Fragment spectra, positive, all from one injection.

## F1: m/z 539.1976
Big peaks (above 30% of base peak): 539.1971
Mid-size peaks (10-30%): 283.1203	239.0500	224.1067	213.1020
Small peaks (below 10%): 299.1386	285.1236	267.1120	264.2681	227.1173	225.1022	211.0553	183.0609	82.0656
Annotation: Fragments with one fitting formula: 82.0656 C5H8N+. Formula: undetermined. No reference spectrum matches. RT = 5.7 min

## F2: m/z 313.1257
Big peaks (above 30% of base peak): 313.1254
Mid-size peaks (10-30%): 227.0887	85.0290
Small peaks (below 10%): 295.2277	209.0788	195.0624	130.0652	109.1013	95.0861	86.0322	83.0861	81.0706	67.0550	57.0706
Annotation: Likely formula C13H22O7 ([M+Na]+, ion C13H22NaO7+). RT = 5.9 min.
Assigned peaks: m/z 57.0706 C4H9+; m/z 67.0550 C5H7+; m/z 81.0706 C6H9+; m/z 83.0861 C6H11+; m/z 85.0290 C4H5O2+; m/z 95.0861 C7H11+; m/z 109.1013 C8H13+; m/z 209.0788 C9H14NaO4+; m/z 313.1254 C13H22NaO7+ precursor

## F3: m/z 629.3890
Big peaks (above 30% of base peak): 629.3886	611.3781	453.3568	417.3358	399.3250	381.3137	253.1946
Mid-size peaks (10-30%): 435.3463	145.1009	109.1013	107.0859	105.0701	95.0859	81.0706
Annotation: Likely formula C33H56O11 ([M+H]+, ion C33H57O11+). RT = 6.3 min

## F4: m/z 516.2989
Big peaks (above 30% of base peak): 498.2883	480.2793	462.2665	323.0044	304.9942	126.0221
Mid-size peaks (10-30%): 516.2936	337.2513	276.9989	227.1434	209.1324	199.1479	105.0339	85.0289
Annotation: Ion formula C26H46NO7S+; adduct and structure open. Likely class: Steroids and steroid derivatives. RT = 6.5 min.
Assigned peaks: m/z 85.0289 C4H5O2+; m/z 105.0339 C7H5O+; m/z 126.0221 C2H8NO3S+; m/z 199.1479 C15H19+; m/z 209.1324 C16H17+; m/z 227.1434 C16H19O+; m/z 480.2793 C26H42NO5S+ loss of 2 H2O

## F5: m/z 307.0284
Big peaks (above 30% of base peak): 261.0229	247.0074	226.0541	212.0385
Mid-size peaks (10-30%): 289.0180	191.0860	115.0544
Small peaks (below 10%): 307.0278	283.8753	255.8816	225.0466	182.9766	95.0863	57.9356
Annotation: Likely formula C16H12Cl2O2 ([M+H]+, ion C16H13Cl2O2+). RT = 7.3 min

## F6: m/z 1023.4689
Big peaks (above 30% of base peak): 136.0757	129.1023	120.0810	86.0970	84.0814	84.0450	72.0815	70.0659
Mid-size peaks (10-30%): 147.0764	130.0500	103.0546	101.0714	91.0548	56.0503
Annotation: Fragments with one fitting formula: 147.0764 C5H11N2O3+, 136.0757 C8H10NO+, 130.0500 C5H8NO3+, 129.1023 C6H13N2O+, 120.0810 C8H10N+, 103.0546 C8H7+, 101.0714 C4H9N2O+, 91.0548 C7H7+, 86.0970 C5H12N+, 84.0814 C5H10N+, 84.0450 C4H6NO+, 72.0815 C4H10N+, 70.0659 C4H8N+. Commonly read as 136.0757 (tyrosine immonium), 120.0810 (phenylalanine immonium), 91.0548 (benzyl or tropylium), though other structures fit. Formula: undetermined. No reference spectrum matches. RT = 7.9 min

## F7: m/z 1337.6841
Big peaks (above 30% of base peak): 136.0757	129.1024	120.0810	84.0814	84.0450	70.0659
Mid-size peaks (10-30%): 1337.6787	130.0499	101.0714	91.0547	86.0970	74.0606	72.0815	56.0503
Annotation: Fragments with one fitting formula: 136.0757 C8H10NO+, 130.0499 C5H8NO3+, 129.1024 C6H13N2O+, 120.0810 C8H10N+, 101.0714 C4H9N2O+, 91.0547 C7H7+, 86.0970 C5H12N+, 84.0814 C5H10N+, 84.0450 C4H6NO+, 74.0606 C3H8NO+, 72.0815 C4H10N+, 70.0659 C4H8N+. Commonly read as 136.0757 (tyrosine immonium), 120.0810 (phenylalanine immonium), 91.0547 (benzyl or tropylium), though other structures fit. Formula: undetermined. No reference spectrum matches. RT = 8.0 min

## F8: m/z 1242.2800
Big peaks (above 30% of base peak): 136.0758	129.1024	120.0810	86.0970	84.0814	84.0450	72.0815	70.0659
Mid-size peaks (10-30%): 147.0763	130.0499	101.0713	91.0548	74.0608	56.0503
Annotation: Fragments with one fitting formula: 136.0758 C8H10NO+, 130.0499 C5H8NO3+, 129.1024 C6H13N2O+, 120.0810 C8H10N+, 101.0713 C4H9N2O+, 91.0548 C7H7+, 86.0970 C5H12N+, 84.0814 C5H10N+, 84.0450 C4H6NO+, 74.0608 C3H8NO+, 72.0815 C4H10N+, 70.0659 C4H8N+. Commonly read as 136.0758 (tyrosine immonium), 120.0810 (phenylalanine immonium), 91.0548 (benzyl or tropylium), though other structures fit. Formula: undetermined. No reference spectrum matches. RT = 8.0 min

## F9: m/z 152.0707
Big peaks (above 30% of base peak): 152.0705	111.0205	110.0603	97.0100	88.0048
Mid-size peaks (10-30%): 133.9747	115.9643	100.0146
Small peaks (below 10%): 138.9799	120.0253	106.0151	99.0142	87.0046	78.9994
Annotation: Ion formula C8H10NO2+; adduct and structure open. Much of the strong signal is not assigned to this ion. RT = 9.7 min

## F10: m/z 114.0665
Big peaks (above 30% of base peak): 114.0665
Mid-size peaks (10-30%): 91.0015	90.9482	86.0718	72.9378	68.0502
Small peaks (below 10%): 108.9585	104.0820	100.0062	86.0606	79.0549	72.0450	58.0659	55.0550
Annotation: Tentative composition C4H8N3O+. The call may need more than this one scan. RT = 10.4 min

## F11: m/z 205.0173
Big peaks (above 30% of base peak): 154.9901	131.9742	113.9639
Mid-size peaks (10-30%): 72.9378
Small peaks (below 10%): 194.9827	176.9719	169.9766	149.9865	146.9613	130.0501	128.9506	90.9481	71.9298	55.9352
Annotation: Likely inorganic or metal-containing ion. RT = 11.1 min

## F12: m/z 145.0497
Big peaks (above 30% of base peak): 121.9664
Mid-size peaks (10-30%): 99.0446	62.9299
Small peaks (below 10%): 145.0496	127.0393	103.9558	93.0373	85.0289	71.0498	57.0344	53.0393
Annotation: Ion formula C6H9O4+; adduct and structure open. Much of the strong signal is not assigned to this ion. RT = 11.6 min

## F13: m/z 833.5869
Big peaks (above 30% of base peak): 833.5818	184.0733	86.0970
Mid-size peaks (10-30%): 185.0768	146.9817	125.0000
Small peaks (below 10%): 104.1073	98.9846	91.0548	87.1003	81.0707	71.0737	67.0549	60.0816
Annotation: Likely the lipid PC 40:7 (C48H82NO8P, [M+H]+). What was isolated is the M+1 isotope of that ion. RT = 14.0 min

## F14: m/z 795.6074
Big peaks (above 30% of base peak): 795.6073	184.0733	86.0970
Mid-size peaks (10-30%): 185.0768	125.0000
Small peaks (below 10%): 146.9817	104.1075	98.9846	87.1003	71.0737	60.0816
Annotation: Likely the lipid PC O-38:5 (C46H84NO7P, [M+H]+). What was isolated is the M+1 isotope of that ion. RT = 14.2 min

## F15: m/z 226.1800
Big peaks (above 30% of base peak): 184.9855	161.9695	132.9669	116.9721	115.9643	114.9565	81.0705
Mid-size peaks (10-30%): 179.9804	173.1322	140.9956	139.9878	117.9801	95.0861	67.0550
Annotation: Tentative composition C13H24NO2+. This scan alone may not settle the call. Much of the strong signal is not assigned to this ion. RT = 14.5 min

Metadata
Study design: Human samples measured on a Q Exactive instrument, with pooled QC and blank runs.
Run details: run type: pooled QC; method: Q Exactive
Project: data grenoble-08-06-2020-blabla
Repository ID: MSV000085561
